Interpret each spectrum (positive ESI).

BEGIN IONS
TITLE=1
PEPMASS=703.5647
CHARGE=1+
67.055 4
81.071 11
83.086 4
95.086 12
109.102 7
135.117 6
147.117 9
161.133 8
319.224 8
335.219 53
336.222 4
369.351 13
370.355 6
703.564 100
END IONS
C45H76NaO4+; most likely C45H76O4 as [M+Na]+. No structure assigned. Likely class: Steroids and steroid derivatives. This scan alone may not settle the call. Estimated probability 0.75. tR 672 s.
Peak formulas, by exact mass: m/z 67.055 C5H7+ | m/z 81.071 C6H9+ | m/z 83.086 C6H11+ | m/z 95.086 C7H11+ | m/z 109.102 C8H13+ | m/z 135.117 C10H15+ | m/z 147.117 C11H15+ | m/z 161.133 C12H17+ | m/z 319.224 C18H32NaO3+ | m/z 335.219 C18H32NaO4+ | m/z 703.564 C45H76NaO4+ (precursor)

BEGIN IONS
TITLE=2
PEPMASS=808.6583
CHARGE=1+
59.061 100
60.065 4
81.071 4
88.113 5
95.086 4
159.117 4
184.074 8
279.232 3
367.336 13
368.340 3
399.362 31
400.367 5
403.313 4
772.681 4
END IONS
Small ions: 88.113 C5H14N+, 59.061 C2H7N2+. tR 673 s.

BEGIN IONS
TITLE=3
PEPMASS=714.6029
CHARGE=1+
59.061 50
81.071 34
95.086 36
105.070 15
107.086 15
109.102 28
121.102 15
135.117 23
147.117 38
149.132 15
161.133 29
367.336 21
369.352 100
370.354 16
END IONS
Tentatively the lipid CE 18:2;O3 (C45H76O5, [M+NH4]+). Estimated probability 0.69. tR 673 s.
Peak formulas, by exact mass: m/z 81.071 C6H9+ | m/z 95.086 C7H11+ | m/z 105.070 C8H9+ | m/z 107.086 C8H11+ | m/z 109.102 C8H13+ | m/z 121.102 C9H13+ | m/z 135.117 C10H15+ | m/z 147.117 C11H15+ | m/z 149.132 C11H17+ | m/z 161.133 C12H17+ | m/z 367.336 C27H43+ | m/z 369.352 C27H45+

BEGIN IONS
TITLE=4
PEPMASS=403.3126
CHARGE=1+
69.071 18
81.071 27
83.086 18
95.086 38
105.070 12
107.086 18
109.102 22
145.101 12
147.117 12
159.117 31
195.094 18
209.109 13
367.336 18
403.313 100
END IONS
Candidate ion formulas, none certain: C27H44Cl+ (score 0.08, explains 96%). Precursor loses HCl to 367.336. Small ions: 159.117 C12H15+, 147.117 C11H15+, 145.101 C11H13+, 109.102 C8H13+, 107.086 C8H11+, 105.070 C8H9+, 95.086 C7H11+, 83.086 C6H11+, 81.071 C6H9+, 69.071 C5H9+. tR 673 s.

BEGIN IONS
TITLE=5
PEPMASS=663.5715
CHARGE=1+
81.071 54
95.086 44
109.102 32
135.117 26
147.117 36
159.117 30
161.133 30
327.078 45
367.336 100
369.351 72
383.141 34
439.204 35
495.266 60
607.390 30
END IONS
C45H75O3+; most likely C45H74O3 as [M+H]+. No structure assigned. Likely class: Steroids and steroid derivatives. Estimated probability 0.82. tR 674 s.
Peak formulas, by exact mass: m/z 81.071 C6H9+ | m/z 95.086 C7H11+ | m/z 109.102 C8H13+ | m/z 135.117 C10H15+ | m/z 147.117 C11H15+ | m/z 159.117 C12H15+ | m/z 161.133 C12H17+ | m/z 367.336 C27H43+ | m/z 369.351 C27H45+

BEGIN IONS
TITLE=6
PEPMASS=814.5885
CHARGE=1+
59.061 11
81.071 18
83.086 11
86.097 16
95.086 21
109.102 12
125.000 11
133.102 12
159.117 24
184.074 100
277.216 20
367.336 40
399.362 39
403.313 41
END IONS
Small ions: 159.117 C12H15+, 133.102 C10H13+, 109.102 C8H13+, 95.086 C7H11+, 86.097 C5H12N+, 83.086 C6H11+, 81.071 C6H9+, 59.061 C2H7N2+. tR 674 s.

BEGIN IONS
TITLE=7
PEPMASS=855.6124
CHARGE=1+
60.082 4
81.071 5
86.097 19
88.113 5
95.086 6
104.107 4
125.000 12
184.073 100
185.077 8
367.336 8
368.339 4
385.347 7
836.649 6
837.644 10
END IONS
Small ions: 95.086 C7H11+, 88.113 C5H14N+, 86.097 C5H12N+, 81.071 C6H9+. tR 675 s.

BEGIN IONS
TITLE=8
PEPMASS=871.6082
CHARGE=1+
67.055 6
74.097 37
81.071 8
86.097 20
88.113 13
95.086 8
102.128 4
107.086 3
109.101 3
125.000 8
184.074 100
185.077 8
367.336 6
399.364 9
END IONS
Small ions: 95.086 C7H11+, 88.113 C5H14N+, 86.097 C5H12N+, 81.071 C6H9+, 74.097 C4H12N+, 67.055 C5H7+. tR 675 s.

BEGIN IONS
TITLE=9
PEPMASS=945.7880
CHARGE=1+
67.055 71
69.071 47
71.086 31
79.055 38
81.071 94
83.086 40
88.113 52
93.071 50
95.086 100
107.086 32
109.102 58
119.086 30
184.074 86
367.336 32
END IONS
Small ions: 119.086 C9H11+, 109.102 C8H13+, 107.086 C8H11+, 95.086 C7H11+, 93.071 C7H9+, 88.113 C5H14N+, 83.086 C6H11+, 81.071 C6H9+, 79.055 C6H7+, 71.086 C5H11+, 69.071 C5H9+, 67.055 C5H7+. tR 679 s.

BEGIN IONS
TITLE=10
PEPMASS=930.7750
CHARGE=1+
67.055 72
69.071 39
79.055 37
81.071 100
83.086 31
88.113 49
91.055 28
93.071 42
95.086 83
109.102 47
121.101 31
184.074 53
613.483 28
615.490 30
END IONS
Small ions: 121.101 C9H13+, 109.102 C8H13+, 95.086 C7H11+, 93.071 C7H9+, 91.055 C7H7+, 88.113 C5H14N+, 83.086 C6H11+, 81.071 C6H9+, 79.055 C6H7+, 69.071 C5H9+, 67.055 C5H7+. Possible markers: 91.055 (benzyl or tropylium). tR 680 s.

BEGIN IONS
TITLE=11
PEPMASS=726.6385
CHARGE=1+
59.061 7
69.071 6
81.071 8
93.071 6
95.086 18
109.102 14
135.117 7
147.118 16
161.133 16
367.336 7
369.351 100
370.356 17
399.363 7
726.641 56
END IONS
C47H84NO4+; most likely C47H80O4 as [M+NH4]+. No structure assigned. Likely class: Steroids and steroid derivatives. Estimated probability 0.90. tR 681 s.
Peak formulas, by exact mass: m/z 69.071 C5H9+ | m/z 81.071 C6H9+ | m/z 93.071 C7H9+ | m/z 95.086 C7H11+ | m/z 109.102 C8H13+ | m/z 135.117 C10H15+ | m/z 147.118 C11H15+ | m/z 161.133 C12H17+ | m/z 367.336 C27H43+ | m/z 369.351 C27H45+ | m/z 399.363 C28H47O+ | m/z 726.641 C47H84NO4+ (precursor)

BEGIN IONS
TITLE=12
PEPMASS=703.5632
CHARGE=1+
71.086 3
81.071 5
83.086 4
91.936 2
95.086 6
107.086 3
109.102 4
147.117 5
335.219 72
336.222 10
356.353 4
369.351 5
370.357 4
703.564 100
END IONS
C45H76NaO4+; most likely C45H76O4 as [M+Na]+. No structure assigned. Likely class: Steroids and steroid derivatives. Estimated probability 0.78. tR 681 s.
Peak formulas, by exact mass: m/z 81.071 C6H9+ | m/z 83.086 C6H11+ | m/z 95.086 C7H11+ | m/z 109.102 C8H13+ | m/z 147.117 C11H15+ | m/z 335.219 C18H32NaO4+ | m/z 703.564 C45H76NaO4+ (precursor)

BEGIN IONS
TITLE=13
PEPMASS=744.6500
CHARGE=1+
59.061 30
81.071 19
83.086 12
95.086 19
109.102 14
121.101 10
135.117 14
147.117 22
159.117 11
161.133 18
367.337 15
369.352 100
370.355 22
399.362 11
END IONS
C47H86NO5+; most likely C47H82O5 as [M+NH4]+. No structure assigned. Estimated probability 0.77. tR 686 s.
Peak formulas, by exact mass: m/z 81.071 C6H9+ | m/z 83.086 C6H11+ | m/z 95.086 C7H11+ | m/z 109.102 C8H13+ | m/z 121.101 C9H13+ | m/z 135.117 C10H15+ | m/z 147.117 C11H15+ | m/z 159.117 C12H15+ | m/z 161.133 C12H17+ | m/z 367.337 C27H43+ | m/z 369.352 C27H45+ | m/z 399.362 C28H47O+

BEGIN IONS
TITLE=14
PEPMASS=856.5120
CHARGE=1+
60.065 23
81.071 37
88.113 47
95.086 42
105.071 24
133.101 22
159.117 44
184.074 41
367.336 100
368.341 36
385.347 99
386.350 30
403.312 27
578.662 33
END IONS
Small ions: 159.117 C12H15+, 133.101 C10H13+, 105.071 C8H9+, 95.086 C7H11+, 88.113 C5H14N+, 81.071 C6H9+. tR 687 s.

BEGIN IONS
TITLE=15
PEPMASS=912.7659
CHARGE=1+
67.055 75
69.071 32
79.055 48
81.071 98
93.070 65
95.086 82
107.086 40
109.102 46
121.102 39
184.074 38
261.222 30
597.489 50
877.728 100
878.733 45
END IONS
Small ions: 121.102 C9H13+, 109.102 C8H13+, 107.086 C8H11+, 95.086 C7H11+, 93.070 C7H9+, 81.071 C6H9+, 79.055 C6H7+, 69.071 C5H9+, 67.055 C5H7+. tR 687 s.

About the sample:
Source: Homo sapiens
Material: plasma
Extract: chloroform/methanol (2:1)
Study: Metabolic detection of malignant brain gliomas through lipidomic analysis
